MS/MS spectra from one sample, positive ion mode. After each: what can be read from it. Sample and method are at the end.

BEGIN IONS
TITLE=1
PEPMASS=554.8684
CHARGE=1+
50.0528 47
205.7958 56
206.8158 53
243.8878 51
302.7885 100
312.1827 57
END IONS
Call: Likely inorganic or metal-containing ion. Retention 379 s. Collision energy 30.

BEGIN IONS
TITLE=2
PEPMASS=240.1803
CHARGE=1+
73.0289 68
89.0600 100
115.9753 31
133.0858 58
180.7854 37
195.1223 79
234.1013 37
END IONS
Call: [M+NH4]+ of C10H22O5, probably 3,6,9,12-Tetraoxatetradecan-1-ol, CCOCCOCCOCCOCCO. Likely class: Organooxygen compounds. Retention 380 s. Collision energy 30.
Annotated peaks: 73.0289: C3H5O2+; 89.0600: C4H9O2+; 195.1223: C8H19O5+
Possible structures for C10H22O5 [M+NH4]+ (probability): 3,6,9,12-Tetraoxatetradecan-1-ol, CCOCCOCCOCCOCCO 73%; something else 27%

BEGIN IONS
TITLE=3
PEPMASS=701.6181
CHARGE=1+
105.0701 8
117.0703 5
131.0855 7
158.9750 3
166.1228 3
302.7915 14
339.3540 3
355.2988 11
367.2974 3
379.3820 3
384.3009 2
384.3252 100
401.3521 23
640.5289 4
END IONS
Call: Ion formula probably C44H81N2O4+. Retention 378 s. Collision energy 30.
Annotated peaks: 105.0701: C8H9+; 117.0703: C9H9+; 131.0855: C10H11+
Possible structures for C44H80N2O4 [M+H]+ (probability): CCCCCCC(O)CCCCCCCCCCC(=O)NCc1cccc(CNC(=O)CCCCCCCCCCC(O)CCCCCC)c1 32%; something else 68%

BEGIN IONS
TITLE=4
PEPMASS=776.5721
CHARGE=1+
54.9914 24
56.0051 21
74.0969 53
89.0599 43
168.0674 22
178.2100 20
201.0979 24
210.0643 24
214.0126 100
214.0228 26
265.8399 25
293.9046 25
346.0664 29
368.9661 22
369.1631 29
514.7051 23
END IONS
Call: Formula: undetermined. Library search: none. Retention 376 s. Collision energy 30.

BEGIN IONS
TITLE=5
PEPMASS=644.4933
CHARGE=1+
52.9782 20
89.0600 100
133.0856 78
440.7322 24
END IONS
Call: Ion C32H70NO11+, likely [M+NH4]+ of C32H66O11; structure open. Likely class: Organooxygen compounds. Retention 376 s. Collision energy 30.
Annotated peaks: 89.0600: C4H9O2+; 133.0856: C6H13O3+
Possible structures for C32H66O11 [M+NH4]+ (probability): CCCCCCCCCCCCOCCOCCOCCOCCOCCOCCOCCOCCOCCOCCO 49%; CCCCCCOCCOCCOCCOCCOCCOCCOCCOCCOCCOCCOCCCCCC 9%; CCCCCCCOCCOCCOCCOCCOCCOCCOCCOCCOCCOCCOCCCCC 7%; something else 35%

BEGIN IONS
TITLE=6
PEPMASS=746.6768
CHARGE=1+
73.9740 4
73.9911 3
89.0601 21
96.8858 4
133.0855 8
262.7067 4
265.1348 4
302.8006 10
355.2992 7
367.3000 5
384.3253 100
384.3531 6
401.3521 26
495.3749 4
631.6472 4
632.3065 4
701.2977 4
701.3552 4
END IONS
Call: Ranked ion formulas (unconfirmed): C44H93NO5P+ (46% of fragment height). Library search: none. Retention 378 s. Collision energy 30.

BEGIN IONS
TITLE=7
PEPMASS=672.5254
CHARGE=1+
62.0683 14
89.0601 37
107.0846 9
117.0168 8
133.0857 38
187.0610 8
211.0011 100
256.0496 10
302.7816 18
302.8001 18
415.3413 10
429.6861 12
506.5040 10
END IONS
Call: Formula: undetermined. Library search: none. Retention 376 s. Collision energy 30.

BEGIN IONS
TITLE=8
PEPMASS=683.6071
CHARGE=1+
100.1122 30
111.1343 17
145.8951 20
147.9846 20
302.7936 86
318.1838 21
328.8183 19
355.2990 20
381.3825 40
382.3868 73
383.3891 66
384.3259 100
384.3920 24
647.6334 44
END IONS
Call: Mass differences fit HCl to 647.6334. Formula: undetermined. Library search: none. The spectrum may be mixed. Retention 379 s. Collision energy 30.

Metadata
Instrument: Thermo Q Exactive HF-X Orbitrap
Study design: Hep3B liver cells expressing wild type or I148M mutant PNPLA3 were grown with or without oleic acid to study effects on the cellular lipidome. The design crosses genotype with oleic acid supplementation, with three biological replicates and technical injections each.
Run type: pooled QC
Method: data-dependent MS2, positive mode
Sample metadata: chromatography: Reversed phase; Thermo Accucore C30 (150 x 2.1mm,2.6um); material: Hep3B Cells
Data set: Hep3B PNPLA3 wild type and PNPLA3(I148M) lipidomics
